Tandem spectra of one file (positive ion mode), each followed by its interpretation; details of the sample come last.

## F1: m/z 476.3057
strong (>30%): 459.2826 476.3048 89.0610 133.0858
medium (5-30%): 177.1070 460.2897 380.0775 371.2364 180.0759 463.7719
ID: Best ion formula, uncertain: C20H46NO11+. RT 2.6 min.

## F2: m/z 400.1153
strong (>30%): 254.0596 [C10H12N3O3S+]
medium (5-30%): 85.0330 376.0080 377.0165 167.0330 [C8H7O4+] 238.1148 378.0149 238.9860 315.3051 355.1146
ID: Likely formula C16H21N3O7S ([M+H]+, ion C16H22N3O7S+). This scan alone may not settle the call. RT 2.6 min.
Candidates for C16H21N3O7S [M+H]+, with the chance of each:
- 0.08 Cc1cc(NS(=O)(=O)c2ccc(NC3OC(CO)CC(O)C3O)cc2)no1 (in silico)
- 0.06 Cc1cc(NS(=O)(=O)c2ccc(NC3OC(CO)C(O)CC3O)cc2)no1 (in silico)
- 0.86 other

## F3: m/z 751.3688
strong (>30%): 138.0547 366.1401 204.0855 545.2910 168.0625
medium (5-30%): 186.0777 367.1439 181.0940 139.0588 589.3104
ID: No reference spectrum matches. No formula scored well. Losses from the precursor: C6H10O5 to 589.3104. RT 2.6 min.

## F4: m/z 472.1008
strong (>30%): 296.0701 [C12H14N3O4S+] 136.0767
medium (5-30%): 134.0618 [C5H12NOS+] 297.0682 [C16H13N2O2S+] 137.0683 299.9282 188.0891 332.1319 198.0251 [C4H8NO8+] 412.4580
ID: Likely formula C18H21N3O10S ([M+H]+, ion C18H22N3O10S+). This scan alone may not settle the call. RT 2.6 min.
Candidates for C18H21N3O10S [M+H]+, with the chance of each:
- 0.15 CC(=O)Nc1ccc(S(=O)(=O)N(c2cc(C)on2)C2OC(C(=O)O)C(O)C(O)C2O)cc1 (in silico)
- 0.03 CC(=O)Nc1ccc(S(=O)(=O)Nc2cc(CC3OC(C(=O)O)C(O)C(O)C3O)on2)cc1 (in silico)
- 0.82 other

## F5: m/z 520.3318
strong (>30%): 503.3054 [C22H47O12+ (NH3 lost)] 520.3345 [C22H50NO12+ (precursor)] 89.0606 [C4H9O2+]
medium (5-30%): 504.3102 133.0865 [C6H13O3+] 177.1097 353.2174 136.0748 505.2972 397.2459
ID: [M+NH4]+ of C22H46O12; best candidate, uncertain: undecaethylene glycol, OCCOCCOCCOCCOCCOCCOCCOCCOCCOCCOCCO. RT 2.7 min.
Candidates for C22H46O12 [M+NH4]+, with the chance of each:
- 0.70 undecaethylene glycol, OCCOCCOCCOCCOCCOCCOCCOCCOCCOCCOCCO
- 0.30 other

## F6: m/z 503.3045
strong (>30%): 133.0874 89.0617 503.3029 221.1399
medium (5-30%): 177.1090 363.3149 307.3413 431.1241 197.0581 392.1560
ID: Composition C22H47O12+; not identified further. RT 2.7 min.

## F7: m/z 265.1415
strong (>30%): 265.1419 [C15H21O4+ (precursor)]
medium (5-30%): 193.0789 159.0797 [C11H11O+] 175.0741 [C11H11O2+ (C4H10O2 lost)] 131.0858 [C10H11+] 111.0437 [C6H7O2+] 201.1268 [C14H17O+ (CH2O2 + H2O lost)] 247.1350 147.0797 [C10H11O+] 105.0686 [C8H9+]
ID: Best ion formula, uncertain: C15H21O4+. This scan alone may not settle the call. RT 2.7 min.

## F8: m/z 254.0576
strong (>30%): 254.0580 [C10H12N3O3S+ (precursor)] 156.0105 [C6H6NO2S+ (C4H6N2O lost)]
medium (5-30%): 108.0455 147.0773 188.0797 [C10H10N3O+ (H2O2S lost)] 190.0927 93.0567 160.0869 [C9H10N3+ (CH2O3S lost)] 92.0515
weak (<5%): 99.0580
ID: Likely formula C10H11N3O3S ([M+H]+, ion C10H12N3O3S+). This scan alone may not settle the call. RT 2.7 min.

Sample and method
Species: Homo sapiens
Acquired on: impact
Method: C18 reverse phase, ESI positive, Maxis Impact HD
Time: day 6
Material: feces
Extract: ethanol-water (9:1)
Clinical group: healthy
Study: Malawi Legume Study
Repository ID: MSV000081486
